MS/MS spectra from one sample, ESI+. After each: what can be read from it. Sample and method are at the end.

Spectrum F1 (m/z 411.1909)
strong (>30%): 147.044 [C9H7O2+ coumaroyl acylium] 177.055 [C10H9O3+ feruloyl acylium]
medium (5-30%): 145.028 [C9H5O2+] 178.058 218.118 [C13H16NO2+ loss of C10H11NO3] 235.144 [C13H19N2O2+ loss of C10H8O3] 265.155 [C14H21N2O3+ loss of C9H6O2] 393.225
weak (<5%): 72.081 [C4H10N+] 89.107
Assignment: Likely COc1cc(C=CC(=O)NCCCCNC(=O)C=Cc2ccc(O)cc2)ccc1O (C23H26N2O5, [M+H]+). Class: Cinnamic acids and derivatives. tR 3.7 min.
Structure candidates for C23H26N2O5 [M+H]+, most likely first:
COc1cc(C=CC(=O)NCCCCNC(=O)C=Cc2ccc(O)cc2)ccc1O (71%)
Coumaroyl feruloylputrescine, COc1cc(C=CC(=O)N(CCCCN)C(=O)C=Cc2ccc(O)cc2)ccc1O (4%)
none of these (25%)

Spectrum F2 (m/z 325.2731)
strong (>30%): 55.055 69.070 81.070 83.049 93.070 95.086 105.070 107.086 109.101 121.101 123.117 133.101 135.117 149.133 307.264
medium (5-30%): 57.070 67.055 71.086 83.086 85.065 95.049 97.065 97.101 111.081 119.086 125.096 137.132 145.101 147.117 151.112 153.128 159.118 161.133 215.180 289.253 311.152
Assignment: Neutral losses: H2O to 307.264, 2 H2O to 289.253. Fragments with one fitting formula: 153.128 C10H17O+, 149.133 C11H17+, 137.132 C10H17+, 135.117 C10H15+, 125.096 C8H13O+, 123.117 C9H15+, 121.101 C9H13+, 119.086 C9H11+, 109.101 C8H13+, 107.086 C8H11+, 105.070 C8H9+, 97.101 C7H13+, 95.086 C7H11+, 93.070 C7H9+, 85.065 C5H9O+, 83.086 C6H11+, 83.049 C5H7O+, 81.070 C6H9+, 71.086 C5H11+, 69.070 C5H9+, 67.055 C5H7+, 57.070 C4H9+, 55.055 C4H7+. tR 3.7 min.

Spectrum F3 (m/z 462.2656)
strong (>30%): 126.022 [C2H8NO3S+] 159.117 [C12H15+] 199.148 [C15H19+] 337.253 [C24H33O+ loss of C2H7NO3S] 462.266 [C26H40NO4S+ (precursor)]
medium (5-30%): 70.066 [C4H8N+] 81.070 [C6H9+] 85.065 [C5H9O+] 86.097 [C5H12N+] 93.070 [C7H9+] 95.086 [C7H11+] 104.053 [C4H10NS+] 105.070 [C8H9+] 107.086 [C8H11+] 109.101 [C8H13+] 119.086 [C9H11+] 121.101 [C9H13+] 133.032 [C5H9O2S+] 133.101 [C10H13+] 135.117 [C10H15+] 145.101 [C11H13+] 147.117 [C11H15+] 150.058 [C5H12NO2S+] 157.101 [C12H13+] 161.133 [C12H17+] 171.117 [C13H15+] 173.133 [C13H17+] 175.149 [C13H19+] 185.132 [C14H17+] 208.065 [C7H14NO4S+] 209.132 [C16H17+] 213.164 [C16H21+] 223.149 [C17H19+] 227.144 [C16H19O+] 227.180 [C17H23+] 319.242 [C24H31+ loss of C2H9NO4S]
Assignment: Best ion formula, uncertain: C26H40NO4S+. tR 3.7 min.

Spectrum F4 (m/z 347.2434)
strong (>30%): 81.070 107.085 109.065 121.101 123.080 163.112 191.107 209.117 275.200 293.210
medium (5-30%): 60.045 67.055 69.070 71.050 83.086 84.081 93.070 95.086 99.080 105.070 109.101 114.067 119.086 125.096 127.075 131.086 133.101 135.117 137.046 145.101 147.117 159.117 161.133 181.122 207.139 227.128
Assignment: Fragments with one fitting formula: 147.117 C11H15+, 145.101 C11H13+, 135.117 C10H15+, 133.101 C10H13+, 131.086 C10H11+, 121.101 C9H13+, 119.086 C9H11+, 109.101 C8H13+, 107.085 C8H11+, 105.070 C8H9+, 95.086 C7H11+, 93.070 C7H9+, 84.081 C5H10N+, 83.086 C6H11+, 81.070 C6H9+, 71.050 C4H7O+, 69.070 C5H9+, 67.055 C5H7+, 60.045 C2H6NO+. Commonly read as 84.081 (lysine or pipecolate immonium), though other structures fit. tR 3.6 min.

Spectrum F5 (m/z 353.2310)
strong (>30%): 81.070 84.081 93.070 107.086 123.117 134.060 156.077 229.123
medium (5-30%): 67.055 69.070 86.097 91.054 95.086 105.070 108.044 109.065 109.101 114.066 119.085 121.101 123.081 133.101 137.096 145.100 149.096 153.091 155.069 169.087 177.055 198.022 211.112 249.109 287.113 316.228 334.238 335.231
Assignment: Fragments with one fitting formula: 156.077 C6H10N3O2+, 145.100 C11H13+, 133.101 C10H13+, 123.117 C9H15+, 121.101 C9H13+, 119.085 C9H11+, 109.101 C8H13+, 107.086 C8H11+, 105.070 C8H9+, 95.086 C7H11+, 93.070 C7H9+, 91.054 C7H7+, 86.097 C5H12N+, 84.081 C5H10N+, 81.070 C6H9+, 69.070 C5H9+, 67.055 C5H7+. Commonly read as 86.097 (leucine or isoleucine immonium), 84.081 (lysine or pipecolate immonium), though other structures fit. tR 3.6 min.

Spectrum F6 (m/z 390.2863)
strong (>30%): 104.071
medium (5-30%): 86.060 149.023 [C8H5O3+] 204.160 [C10H22NO3+ loss of C10H18O3] 390.285 [C20H40NO6+ (precursor)]
weak (<5%): 81.070 95.086 276.180 353.248
Assignment: Best ion formula, uncertain: C20H40NO6+. This scan alone may not settle the call. tR 3.6 min.

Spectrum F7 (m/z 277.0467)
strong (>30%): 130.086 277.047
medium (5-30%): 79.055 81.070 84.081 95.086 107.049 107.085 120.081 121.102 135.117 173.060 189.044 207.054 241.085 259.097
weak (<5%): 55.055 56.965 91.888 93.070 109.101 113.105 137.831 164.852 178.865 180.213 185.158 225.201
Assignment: Likely inorganic or metal-containing ion. This scan alone may not settle the call. tR 3.6 min.

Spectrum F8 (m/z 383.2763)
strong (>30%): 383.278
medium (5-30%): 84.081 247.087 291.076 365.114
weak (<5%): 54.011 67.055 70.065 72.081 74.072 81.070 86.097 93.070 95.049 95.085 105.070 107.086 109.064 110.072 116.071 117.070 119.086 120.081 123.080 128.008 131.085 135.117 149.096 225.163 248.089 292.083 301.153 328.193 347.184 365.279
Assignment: Fragments with one fitting formula: 149.096 C10H13O+, 135.117 C10H15+, 131.085 C10H11+, 120.081 C8H10N+, 119.086 C9H11+, 117.070 C9H9+, 116.071 C5H10NO2+, 107.086 C8H11+, 105.070 C8H9+, 95.085 C7H11+, 93.070 C7H9+, 86.097 C5H12N+, 84.081 C5H10N+, 81.070 C6H9+, 74.072 C2H8N3+, 72.081 C4H10N+, 70.065 C4H8N+, 67.055 C5H7+. Commonly read as 86.097 (leucine or isoleucine immonium), 84.081 (lysine or pipecolate immonium), though other structures fit. tR 3.7 min.

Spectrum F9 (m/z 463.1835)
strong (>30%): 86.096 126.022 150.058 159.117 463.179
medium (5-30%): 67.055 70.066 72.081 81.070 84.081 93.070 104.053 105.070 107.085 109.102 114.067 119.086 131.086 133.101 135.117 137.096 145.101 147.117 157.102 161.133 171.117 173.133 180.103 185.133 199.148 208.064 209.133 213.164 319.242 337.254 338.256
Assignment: Fragments with one fitting formula: 173.133 C13H17+, 171.117 C13H15+, 161.133 C12H17+, 159.117 C12H15+, 157.102 C12H13+, 147.117 C11H15+, 145.101 C11H13+, 135.117 C10H15+, 133.101 C10H13+, 131.086 C10H11+, 119.086 C9H11+, 109.102 C8H13+, 107.085 C8H11+, 105.070 C8H9+, 93.070 C7H9+, 86.096 C5H12N+, 84.081 C5H10N+, 81.070 C6H9+, 72.081 C4H10N+, 70.066 C4H8N+, 67.055 C5H7+. Commonly read as 86.096 (leucine or isoleucine immonium), 84.081 (lysine or pipecolate immonium), though other structures fit. tR 3.7 min.

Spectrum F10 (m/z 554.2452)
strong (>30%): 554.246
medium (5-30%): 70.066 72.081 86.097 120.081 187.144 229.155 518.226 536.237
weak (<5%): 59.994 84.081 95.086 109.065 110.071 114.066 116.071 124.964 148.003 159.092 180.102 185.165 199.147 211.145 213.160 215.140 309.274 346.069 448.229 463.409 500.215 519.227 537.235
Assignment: Neutral losses: H2O to 536.237, 2 H2O to 518.226, 3 H2O to 500.215. Fragments with one fitting formula: 159.092 C10H11N2+, 120.081 C8H10N+, 116.071 C5H10NO2+, 110.071 C5H8N3+, 86.097 C5H12N+, 84.081 C5H10N+, 72.081 C4H10N+, 70.066 C4H8N+. Commonly read as 120.081 (phenylalanine immonium), 86.097 (leucine or isoleucine immonium), 70.066 (proline immonium), though other structures fit. Ranked ion formulas (unconfirmed): C24H36N5O10+, score 0.26. tR 3.7 min.

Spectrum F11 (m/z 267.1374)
strong (>30%): 107.049 [C7H7O+ loss of C11H12O] 133.065 [C9H9O+ loss of C9H10O]
medium (5-30%): 81.070 [C6H9+ loss of C12H10O2] 121.065 [C8H9O+ loss of C10H10O] 147.081 [C10H11O+ loss of C8H8O] 159.081 [C11H11O+ loss of C7H8O] 222.112 234.149 240.160 267.140 [C18H19O2+ (precursor)]
weak (<5%): 84.081 93.070 95.086 107.085 108.052 173.096 250.144
Assignment: C18H19O2+; most likely C18H18O2 as [M+H]+. No structure assigned. tR 3.7 min.
Structure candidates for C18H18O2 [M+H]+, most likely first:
4b,5,6,10b,11,12-hexahydrochrysene-2,8-diol, Oc1ccc2c(c1)CCC1c3ccc(O)cc3CCC21 (8%)
Oc1ccc2c(c1)CCC1(C2)Cc2ccc(O)cc2C1 (5%)
Oc1ccc2c(c1)CC1(CC2)Cc2ccc(O)cc2C1 (4%)
none of these (83%)

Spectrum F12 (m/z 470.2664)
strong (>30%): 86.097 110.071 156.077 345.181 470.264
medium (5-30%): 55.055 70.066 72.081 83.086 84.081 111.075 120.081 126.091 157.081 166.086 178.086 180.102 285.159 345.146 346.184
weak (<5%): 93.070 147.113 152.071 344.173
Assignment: Fragments with one fitting formula: 120.081 C8H10N+, 86.097 C5H12N+, 84.081 C5H10N+, 83.086 C6H11+, 72.081 C4H10N+, 70.066 C4H8N+, 55.055 C4H7+. Commonly read as 86.097 (leucine or isoleucine immonium), though other structures fit. tR 3.6 min.

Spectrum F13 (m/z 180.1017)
strong (>30%): 180.102 [C10H14NO2+ (precursor)]
medium (5-30%): 56.965 97.991 116.002 120.081 [C8H10N+ loss of C2H4O2] 121.089 [C8H11N+•] 138.091 [C8H12NO+ loss of C2H2O] 162.091 [C10H12NO+ loss of H2O]
weak (<5%): 81.070 [C6H9+ loss of C4H5NO2] 93.070 95.085 105.070 110.097 [C7H12N+ loss of C3H2O2] 111.969 117.020 121.065 [C8H9O+ loss of C2H5NO] 124.028 129.979 134.012 134.096 [C9H12N+ loss of CH2O2] 136.112 [C9H14N+ loss of CO2] 137.060 139.963 140.068 148.047 152.107 [C9H14NO+ loss of CO] 157.052 157.974 157.993
Assignment: The ion is C10H14NO2+. tR 3.6 min.

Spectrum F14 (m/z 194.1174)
strong (>30%): 135.044 [C8H7O2+ loss of C3H9N] 194.118 [C11H16NO2+ (precursor)]
medium (5-30%): 58.066 [C3H8N+ loss of C8H8O2]
weak (<5%): 89.060 107.049 [C7H7O+ loss of C4H9NO] 133.102
Assignment: Tentatively (4-carboxyphenyl)methyl-trimethylazanium, C[N+](C)(C)Cc1ccc(C(=O)O)cc1 (C11H16NO2, [M]+). tR 3.6 min.
Structure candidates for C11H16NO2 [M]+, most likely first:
(4-carboxyphenyl)methyl-trimethylazanium, C[N+](C)(C)Cc1ccc(C(=O)O)cc1 (56%)
(3-carboxyphenyl)methyl-trimethylazanium, C[N+](C)(C)Cc1cccc(C(=O)O)c1 (6%)
none of these (38%)

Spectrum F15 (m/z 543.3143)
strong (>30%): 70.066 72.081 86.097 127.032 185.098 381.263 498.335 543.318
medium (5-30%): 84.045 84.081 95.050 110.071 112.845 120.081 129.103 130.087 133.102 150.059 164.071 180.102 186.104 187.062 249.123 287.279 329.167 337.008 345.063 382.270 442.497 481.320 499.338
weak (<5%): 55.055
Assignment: Neutral losses: C6H10O5 to 381.263. Fragments with one fitting formula: 133.102 C10H13+, 130.087 C6H12NO2+, 129.103 C6H13N2O+, 120.081 C8H10N+, 95.050 C6H7O+, 86.097 C5H12N+, 84.081 C5H10N+, 84.045 C4H6NO+, 72.081 C4H10N+, 70.066 C4H8N+. Commonly read as 86.097 (leucine or isoleucine immonium), 70.066 (proline immonium), though other structures fit. tR 3.6 min.

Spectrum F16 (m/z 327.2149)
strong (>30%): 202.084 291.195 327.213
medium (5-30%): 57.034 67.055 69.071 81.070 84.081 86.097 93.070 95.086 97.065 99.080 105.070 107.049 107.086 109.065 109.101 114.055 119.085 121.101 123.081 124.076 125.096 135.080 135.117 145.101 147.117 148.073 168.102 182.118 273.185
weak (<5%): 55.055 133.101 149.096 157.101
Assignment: Neutral losses: 2 H2O to 291.195. Fragments with one fitting formula: 157.101 C12H13+, 147.117 C11H15+, 145.101 C11H13+, 135.117 C10H15+, 133.101 C10H13+, 125.096 C8H13O+, 121.101 C9H13+, 119.085 C9H11+, 114.055 C5H8NO2+, 109.101 C8H13+, 107.086 C8H11+, 107.049 C7H7O+, 105.070 C8H9+, 95.086 C7H11+, 93.070 C7H9+, 86.097 C5H12N+, 84.081 C5H10N+, 81.070 C6H9+, 69.071 C5H9+, 67.055 C5H7+, 57.034 C3H5O+, 55.055 C4H7+. Commonly read as 84.081 (lysine or pipecolate immonium), though other structures fit. tR 3.6 min.
